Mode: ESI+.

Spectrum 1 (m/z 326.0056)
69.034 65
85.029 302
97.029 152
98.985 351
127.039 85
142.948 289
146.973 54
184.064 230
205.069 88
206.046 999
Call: No confident match or formula. Retention time: 3.3 min.

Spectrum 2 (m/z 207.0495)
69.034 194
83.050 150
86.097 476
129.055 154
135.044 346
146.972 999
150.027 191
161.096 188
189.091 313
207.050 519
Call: By mass alone: 129.055 C6H9O3+. Retention time: 3.4 min.

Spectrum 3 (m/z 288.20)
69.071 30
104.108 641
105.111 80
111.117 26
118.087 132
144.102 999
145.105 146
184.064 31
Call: By mass alone: 144.102 C7H14NO2+, 118.087 C5H12NO2+, 104.108 C5H14NO+. Commonly read as 104.108 (choline), though other structures fit. Retention time: 3.3 min.

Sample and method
Organism or sample type: Aspergillus terreus
Mass spectrometer: Q Exactive
Dataset: FAC-MS A terreus
MassIVE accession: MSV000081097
